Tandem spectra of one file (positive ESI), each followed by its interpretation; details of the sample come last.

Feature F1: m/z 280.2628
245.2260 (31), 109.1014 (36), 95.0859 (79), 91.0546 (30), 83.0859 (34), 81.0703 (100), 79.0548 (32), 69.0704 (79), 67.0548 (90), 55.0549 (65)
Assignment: A weak lead: FA 18:2 amide, C18H33NO, [M+H]+. RT 14.8 min.
Peak formulas, by exact mass: m/z 109.1014 C8H13+ | m/z 95.0859 C7H11+ | m/z 91.0546 C7H7+ | m/z 83.0859 C6H11+ | m/z 81.0703 C6H9+ | m/z 79.0548 C6H7+ | m/z 69.0704 C5H9+ | m/z 67.0548 C5H7+ | m/z 55.0549 C4H7+

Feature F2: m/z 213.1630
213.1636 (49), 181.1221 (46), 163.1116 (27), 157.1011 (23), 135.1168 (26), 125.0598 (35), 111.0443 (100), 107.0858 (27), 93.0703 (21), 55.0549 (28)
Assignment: Ion formula probably C16H21+. May be an in-source fragment. RT 15.0 min.
Peak formulas, by exact mass: m/z 213.1636 C16H21+ precursor | m/z 157.1011 C12H13+ | m/z 135.1168 C10H15+ | m/z 107.0858 C8H11+ | m/z 93.0703 C7H9+ | m/z 55.0549 C4H7+

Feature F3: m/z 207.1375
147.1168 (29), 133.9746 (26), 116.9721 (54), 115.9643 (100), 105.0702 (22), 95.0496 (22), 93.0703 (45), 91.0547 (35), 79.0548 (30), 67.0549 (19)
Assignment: Ion formula probably C13H19O2+. RT 15.0 min.
Peak formulas, by exact mass: m/z 147.1168 C11H15+ | m/z 105.0702 C8H9+ | m/z 95.0496 C6H7O+ | m/z 93.0703 C7H9+ | m/z 91.0547 C7H7+ | m/z 79.0548 C6H7+ | m/z 67.0549 C5H7+

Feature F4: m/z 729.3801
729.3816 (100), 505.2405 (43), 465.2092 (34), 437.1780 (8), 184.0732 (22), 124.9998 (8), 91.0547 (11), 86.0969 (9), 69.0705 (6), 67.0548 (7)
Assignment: Ranked ion formulas (unconfirmed): C35H57N2O14+ (92% of fragment height). By mass alone: 91.0547 C7H7+, 86.0969 C5H12N+, 69.0705 C5H9+, 67.0548 C5H7+. RT 15.0 min.

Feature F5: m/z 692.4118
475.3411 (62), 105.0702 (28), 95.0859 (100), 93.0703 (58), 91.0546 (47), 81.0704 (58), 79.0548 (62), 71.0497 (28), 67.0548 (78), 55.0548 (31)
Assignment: Ranked ion formulas (unconfirmed): C39H59NNaO8+ (100% of fragment height). By mass alone: 105.0702 C8H9+, 95.0859 C7H11+, 93.0703 C7H9+, 91.0546 C7H7+, 81.0704 C6H9+, 79.0548 C6H7+, 71.0497 C4H7O+, 67.0548 C5H7+, 55.0548 C4H7+. RT 15.1 min.

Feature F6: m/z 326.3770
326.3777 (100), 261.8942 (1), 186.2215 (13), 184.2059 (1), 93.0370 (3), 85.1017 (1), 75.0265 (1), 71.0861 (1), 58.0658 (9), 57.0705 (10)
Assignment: Likely Didecyl-dimethylammonium, CCCCCCCCCC[N+](C)(C)CCCCCCCCCC or a close isomer (C22H48N, [M]+). Class: Organonitrogen compounds. RT 15.2 min.
Candidates for C22H48N [M]+, with the chance of each: Didecyl-dimethylammonium, CCCCCCCCCC[N+](C)(C)CCCCCCCCCC 0.47 | none of these 0.53
Peak formulas, by exact mass: m/z 326.3777 C22H48N+ precursor | m/z 186.2215 C12H28N+ | m/z 184.2059 C12H26N+ | m/z 85.1017 C6H13+ | m/z 71.0861 C5H11+ | m/z 58.0658 C3H8N+ | m/z 57.0705 C4H9+

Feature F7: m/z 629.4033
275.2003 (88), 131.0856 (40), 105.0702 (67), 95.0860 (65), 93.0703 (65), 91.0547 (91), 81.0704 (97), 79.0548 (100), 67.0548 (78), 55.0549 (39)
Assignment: C37H57O8+; most likely C37H56O8 as [M+H]+. No structure assigned. RT 15.9 min.
Peak formulas, by exact mass: m/z 275.2003 C18H27O2+ | m/z 131.0856 C10H11+ | m/z 105.0702 C8H9+ | m/z 95.0860 C7H11+ | m/z 93.0703 C7H9+ | m/z 91.0547 C7H7+ | m/z 81.0704 C6H9+ | m/z 79.0548 C6H7+ | m/z 67.0548 C5H7+ | m/z 55.0549 C4H7+

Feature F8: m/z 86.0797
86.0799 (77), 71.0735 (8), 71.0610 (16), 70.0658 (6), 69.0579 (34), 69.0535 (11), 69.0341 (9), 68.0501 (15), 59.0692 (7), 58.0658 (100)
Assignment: Mass differences fit NH3 to 69.0535. RT 15.9 min.

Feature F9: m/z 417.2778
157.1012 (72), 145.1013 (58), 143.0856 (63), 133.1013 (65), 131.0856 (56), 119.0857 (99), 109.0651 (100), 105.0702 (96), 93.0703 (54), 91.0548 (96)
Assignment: Ranked ion formulas (unconfirmed): C21H41N2O4S+ (100% of fragment height). By mass alone: 157.1012 C12H13+, 145.1013 C11H13+, 143.0856 C11H11+, 133.1013 C10H13+, 131.0856 C10H11+, 119.0857 C9H11+, 109.0651 C7H9O+, 105.0702 C8H9+, 93.0703 C7H9+, 91.0548 C7H7+. RT 16.0 min.

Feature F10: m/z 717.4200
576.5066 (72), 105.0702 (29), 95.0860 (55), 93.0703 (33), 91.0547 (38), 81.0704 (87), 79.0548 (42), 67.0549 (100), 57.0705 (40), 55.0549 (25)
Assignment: By mass alone: 105.0702 C8H9+, 95.0860 C7H11+, 93.0703 C7H9+, 91.0547 C7H7+, 81.0704 C6H9+, 79.0548 C6H7+, 67.0549 C5H7+, 57.0705 C4H9+, 55.0549 C4H7+. RT 16.0 min.

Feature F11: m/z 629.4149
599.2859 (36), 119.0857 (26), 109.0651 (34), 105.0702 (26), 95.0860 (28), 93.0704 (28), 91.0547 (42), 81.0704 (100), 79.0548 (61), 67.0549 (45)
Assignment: Ranked ion formulas (unconfirmed): C36H57N2O7+ (94% of fragment height). By mass alone: 119.0857 C9H11+, 109.0651 C7H9O+, 105.0702 C8H9+, 95.0860 C7H11+, 93.0704 C7H9+, 91.0547 C7H7+, 81.0704 C6H9+, 79.0548 C6H7+, 67.0549 C5H7+. RT 16.2 min.

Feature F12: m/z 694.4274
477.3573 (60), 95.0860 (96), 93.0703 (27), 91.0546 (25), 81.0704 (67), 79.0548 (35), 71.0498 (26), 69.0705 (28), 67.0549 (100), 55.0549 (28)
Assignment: Ranked ion formulas (unconfirmed): C34H65NO11P+ (96% of fragment height); C39H61NNaO8+ (100% of fragment height). If C34H65NO11P+: main product ions: 477.3573 C29H49O5+, 95.0860 C7H11+, 93.0703 C7H9+, 91.0546 C7H7+, 81.0704 C6H9+, 79.0548 C6H7+, 71.0498 C4H7O+, 69.0705 C5H9+, 67.0549 C5H7+, 55.0549 C4H7+. RT 16.2 min.

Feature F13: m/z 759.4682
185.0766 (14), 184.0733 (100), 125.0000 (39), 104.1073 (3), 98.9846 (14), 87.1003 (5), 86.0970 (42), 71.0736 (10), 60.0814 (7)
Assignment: By mass alone: 86.0970 C5H12N+, 60.0814 C3H10N+. RT 16.2 min.

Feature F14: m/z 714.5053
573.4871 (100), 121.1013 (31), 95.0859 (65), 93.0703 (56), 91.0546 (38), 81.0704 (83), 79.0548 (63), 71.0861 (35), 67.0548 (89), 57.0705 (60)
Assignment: Composition C39H73NO8P+; not identified further. Class: Glycerophospholipids. RT 16.2 min.
Peak formulas, by exact mass: m/z 121.1013 C9H13+ | m/z 95.0859 C7H11+ | m/z 93.0703 C7H9+ | m/z 91.0546 C7H7+ | m/z 81.0704 C6H9+ | m/z 79.0548 C6H7+ | m/z 71.0861 C5H11+ | m/z 67.0548 C5H7+ | m/z 57.0705 C4H9+

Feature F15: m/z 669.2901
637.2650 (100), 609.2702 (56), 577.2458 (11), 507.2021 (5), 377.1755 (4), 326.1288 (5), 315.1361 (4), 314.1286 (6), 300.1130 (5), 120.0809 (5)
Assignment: C37H41N4O8+; most likely C37H40N4O8 as [M+H]+. No structure assigned. RT 16.3 min.

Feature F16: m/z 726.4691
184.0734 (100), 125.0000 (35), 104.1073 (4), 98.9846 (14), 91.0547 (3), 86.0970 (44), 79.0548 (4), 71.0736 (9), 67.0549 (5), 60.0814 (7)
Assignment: Ranked ion formulas (unconfirmed): C39H69NO9P+ (100% of fragment height). If right, neutral C39H68NO9P, [M+H]+. If C39H69NO9P+: fragments: 184.0734 C5H15NO4P+, 125.0000 C2H6O4P+, 98.9846 H4O4P+, 86.0970 C5H12N+, 67.0549 C5H7+, 60.0814 C3H10N+. RT 16.4 min.

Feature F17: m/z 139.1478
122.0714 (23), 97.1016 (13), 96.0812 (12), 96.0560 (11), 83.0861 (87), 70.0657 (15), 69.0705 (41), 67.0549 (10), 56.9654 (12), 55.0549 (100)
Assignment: Mass differences fit C3H6 to 97.1016, C4H8 to 83.0861. By mass alone: 97.1016 C7H13+, 83.0861 C6H11+, 69.0705 C5H9+, 67.0549 C5H7+, 55.0549 C4H7+. RT 16.5 min.

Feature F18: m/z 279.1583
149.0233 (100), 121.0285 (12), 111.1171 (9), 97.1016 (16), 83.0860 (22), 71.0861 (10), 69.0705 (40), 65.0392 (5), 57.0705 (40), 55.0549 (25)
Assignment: C16H23O4+; most likely C16H22O4 as [M+H]+. No structure assigned. Class: Benzene and substituted derivatives. RT 16.5 min.
Candidates for C16H22O4 [M+H]+, with the chance of each: Dibutyl phthalate, CCCCOC(=O)c1ccccc1C(=O)OCCCC 0.30 | Diisobutyl phthalate, CC(C)COC(=O)c1ccccc1C(=O)OCC(C)C 0.10 | MEHP, CCCCC(CC)COC(=O)c1ccccc1C(=O)O 0.03 | none of these 0.57
Peak formulas, by exact mass: m/z 149.0233 C8H5O3+ | m/z 121.0285 C7H5O2+ | m/z 111.1171 C8H15+ | m/z 97.1016 C7H13+ | m/z 83.0860 C6H11+ | m/z 71.0861 C5H11+ | m/z 69.0705 C5H9+ | m/z 65.0392 C5H5+ | m/z 57.0705 C4H9+ | m/z 55.0549 C4H7+

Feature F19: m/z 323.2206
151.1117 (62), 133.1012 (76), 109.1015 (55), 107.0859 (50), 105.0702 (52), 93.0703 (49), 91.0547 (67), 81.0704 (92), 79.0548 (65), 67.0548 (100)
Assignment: A weak lead: FA 18:4;O2 methyl ester, C19H30O4, [M+H]+. RT 16.6 min.
Peak formulas, by exact mass: m/z 151.1117 C10H15O+ | m/z 133.1012 C10H13+ | m/z 109.1015 C8H13+ | m/z 107.0859 C8H11+ | m/z 105.0702 C8H9+ | m/z 93.0703 C7H9+ | m/z 91.0547 C7H7+ | m/z 81.0704 C6H9+ | m/z 79.0548 C6H7+ | m/z 67.0548 C5H7+

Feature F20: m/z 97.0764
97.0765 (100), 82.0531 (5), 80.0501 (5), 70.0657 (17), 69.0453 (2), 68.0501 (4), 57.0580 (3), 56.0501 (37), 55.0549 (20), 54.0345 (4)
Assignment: Mass differences fit NH3 to 80.0501, HCN to 70.0657. By mass alone: 80.0501 C5H6N+, 70.0657 C4H8N+, 68.0501 C4H6N+, 56.0501 C3H6N+, 55.0549 C4H7+, 54.0345 C3H4N+. RT 16.7 min.

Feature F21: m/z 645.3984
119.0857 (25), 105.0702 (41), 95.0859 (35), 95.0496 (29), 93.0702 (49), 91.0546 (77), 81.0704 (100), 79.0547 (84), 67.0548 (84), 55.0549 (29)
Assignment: Ion formula probably C37H57O9+. This ion alone may not settle the call. RT 16.9 min.
Peak formulas, by exact mass: m/z 119.0857 C9H11+ | m/z 105.0702 C8H9+ | m/z 95.0859 C7H11+ | m/z 95.0496 C6H7O+ | m/z 93.0702 C7H9+ | m/z 91.0546 C7H7+ | m/z 81.0704 C6H9+ | m/z 79.0547 C6H7+ | m/z 67.0548 C5H7+ | m/z 55.0549 C4H7+

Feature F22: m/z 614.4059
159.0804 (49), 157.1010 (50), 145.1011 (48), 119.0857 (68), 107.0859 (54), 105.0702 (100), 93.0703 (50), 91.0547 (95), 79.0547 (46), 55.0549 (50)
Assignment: By mass alone: 145.1011 C11H13+, 119.0857 C9H11+, 107.0859 C8H11+, 105.0702 C8H9+, 93.0703 C7H9+, 91.0547 C7H7+, 79.0547 C6H7+, 55.0549 C4H7+. RT 16.9 min.

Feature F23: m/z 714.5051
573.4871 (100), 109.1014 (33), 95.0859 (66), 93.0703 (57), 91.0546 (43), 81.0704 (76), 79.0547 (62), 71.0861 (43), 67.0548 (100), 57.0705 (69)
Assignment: Composition C39H73NO8P+; not identified further. Class: Glycerophospholipids. RT 17.0 min.
Peak formulas, by exact mass: m/z 109.1014 C8H13+ | m/z 95.0859 C7H11+ | m/z 93.0703 C7H9+ | m/z 91.0546 C7H7+ | m/z 81.0704 C6H9+ | m/z 79.0547 C6H7+ | m/z 71.0861 C5H11+ | m/z 67.0548 C5H7+ | m/z 57.0705 C4H9+

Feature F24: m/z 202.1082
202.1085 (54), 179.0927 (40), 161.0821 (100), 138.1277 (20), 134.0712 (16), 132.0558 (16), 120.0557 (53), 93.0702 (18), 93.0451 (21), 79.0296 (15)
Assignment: Ion formula probably C10H12N5+. RT 17.1 min.
Peak formulas, by exact mass: m/z 202.1085 C10H12N5+ precursor | m/z 161.0821 C8H9N4+ | m/z 134.0712 C7H8N3+ | m/z 132.0558 C7H6N3+ | m/z 120.0557 C6H6N3+ | m/z 93.0702 C7H9+ | m/z 93.0451 C5H5N2+ | m/z 79.0296 C4H3N2+

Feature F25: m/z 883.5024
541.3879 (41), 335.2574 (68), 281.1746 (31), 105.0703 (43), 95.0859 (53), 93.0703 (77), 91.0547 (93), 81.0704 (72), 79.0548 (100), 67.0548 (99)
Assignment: Ion formula probably C46H75O16+. RT 17.3 min.
Peak formulas, by exact mass: m/z 281.1746 C16H25O4+ | m/z 105.0703 C8H9+ | m/z 95.0859 C7H11+ | m/z 93.0703 C7H9+ | m/z 91.0547 C7H7+ | m/z 81.0704 C6H9+ | m/z 79.0548 C6H7+ | m/z 67.0548 C5H7+

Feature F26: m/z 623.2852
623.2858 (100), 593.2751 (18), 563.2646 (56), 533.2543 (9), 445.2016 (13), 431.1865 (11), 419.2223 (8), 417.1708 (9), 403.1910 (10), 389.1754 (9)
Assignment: C36H39N4O6+; most likely C36H38N4O6 as [M+H]+. No structure assigned. Class: Tetrapyrroles and derivatives. RT 17.4 min.
Candidates for C36H38N4O6 [M+H]+, with the chance of each: COC(=O)CCC1=C(C)c2cc3[nH]c(cc4nc(cc5[nH]c(cc1n2)c(CCC(=O)OC)c5C)C(C1CO1)=C4C)c(C1CO1)c3C 0.15 | none of these 0.85
Peak formulas, by exact mass: m/z 623.2858 C36H39N4O6+ precursor | m/z 445.2016 C28H29O5+ | m/z 419.2223 C27H31O4+ | m/z 403.1910 C26H27O4+ | m/z 389.1754 C25H25O4+

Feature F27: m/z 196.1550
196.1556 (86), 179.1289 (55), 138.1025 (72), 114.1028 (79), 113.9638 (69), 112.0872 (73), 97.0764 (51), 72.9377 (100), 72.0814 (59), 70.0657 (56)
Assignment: Composition C9H18N5+; not identified further. This ion alone may not settle the call. RT 18.2 min.
Peak formulas, by exact mass: m/z 196.1556 C9H18N5+ precursor | m/z 179.1289 C9H15N4+ | m/z 138.1025 C7H12N3+ | m/z 114.1028 C5H12N3+ | m/z 112.0872 C5H10N3+ | m/z 97.0764 C5H9N2+ | m/z 72.0814 C4H10N+ | m/z 70.0657 C4H8N+

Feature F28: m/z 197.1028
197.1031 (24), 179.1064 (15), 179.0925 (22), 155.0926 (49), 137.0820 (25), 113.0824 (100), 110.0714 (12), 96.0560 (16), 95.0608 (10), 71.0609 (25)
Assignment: C8H13N4O2+; most likely C8H12N4O2 as [M+H]+. No structure assigned. RT 18.5 min.
Peak formulas, by exact mass: m/z 197.1031 C8H13N4O2+ precursor | m/z 179.0925 C8H11N4O+ | m/z 155.0926 C6H11N4O+ | m/z 137.0820 C6H9N4+ | m/z 113.0824 C4H9N4+ | m/z 110.0714 C5H8N3+ | m/z 96.0560 C4H6N3+ | m/z 95.0608 C5H7N2+ | m/z 71.0609 C3H7N2+

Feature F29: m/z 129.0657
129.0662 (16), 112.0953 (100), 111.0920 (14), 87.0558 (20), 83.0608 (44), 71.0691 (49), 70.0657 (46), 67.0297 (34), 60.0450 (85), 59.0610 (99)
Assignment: Composition C5H9N2O2+; not identified further. RT 18.5 min.
Peak formulas, by exact mass: m/z 129.0662 C5H9N2O2+ precursor | m/z 87.0558 C3H7N2O+ | m/z 83.0608 C4H7N2+ | m/z 70.0657 C4H8N+ | m/z 67.0297 C3H3N2+ | m/z 60.0450 C2H6NO+ | m/z 59.0610 C2H7N2+

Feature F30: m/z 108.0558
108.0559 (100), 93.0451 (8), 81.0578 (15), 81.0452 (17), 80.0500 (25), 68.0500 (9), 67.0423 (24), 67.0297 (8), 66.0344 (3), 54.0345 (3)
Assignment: Composition C5H6N3+; not identified further. RT 19.1 min.
Peak formulas, by exact mass: m/z 108.0559 C5H6N3+ precursor | m/z 81.0452 C4H5N2+ | m/z 68.0500 C4H6N+ | m/z 67.0297 C3H3N2+ | m/z 66.0344 C4H4N+ | m/z 54.0345 C3H4N+

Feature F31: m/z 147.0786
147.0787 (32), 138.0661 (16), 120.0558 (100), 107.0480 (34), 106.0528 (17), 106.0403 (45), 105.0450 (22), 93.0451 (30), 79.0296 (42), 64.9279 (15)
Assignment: By mass alone: 120.0558 C6H6N3+, 106.0403 C5H4N3+, 105.0450 C6H5N2+, 93.0451 C5H5N2+, 79.0296 C4H3N2+. RT 21.4 min.

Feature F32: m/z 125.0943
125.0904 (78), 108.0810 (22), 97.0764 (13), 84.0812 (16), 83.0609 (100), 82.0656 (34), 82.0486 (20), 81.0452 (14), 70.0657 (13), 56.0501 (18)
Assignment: By mass alone: 97.0764 C5H9N2+, 84.0812 C5H10N+, 83.0609 C4H7N2+, 82.0656 C5H8N+, 81.0452 C4H5N2+, 70.0657 C4H8N+, 56.0501 C3H6N+. RT 21.5 min.

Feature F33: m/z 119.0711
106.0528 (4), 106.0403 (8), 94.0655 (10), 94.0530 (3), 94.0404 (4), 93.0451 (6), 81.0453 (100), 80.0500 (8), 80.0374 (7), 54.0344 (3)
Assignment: Unassigned. RT 22.6 min.

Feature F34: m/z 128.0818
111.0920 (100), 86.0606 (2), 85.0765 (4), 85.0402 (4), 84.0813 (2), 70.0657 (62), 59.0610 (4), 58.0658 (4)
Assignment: Ion formula probably C5H10N3O+. Much of the strong signal is not assigned to this ion. RT 22.7 min.

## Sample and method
Organism or sample type: Arabidopsis thaliana
MS platform: Q Exactive
This injection: treatment: wounding; material: leaves; time: 1 h after wounding; genotype: sulfotransferase 2a mutant; setting: far-red enriched light; extract: methanol-water (1:1); method: C18 reverse phase, positive ESI, Q Exactive
Title: Athaliana WT mutant 0-6h positive mode
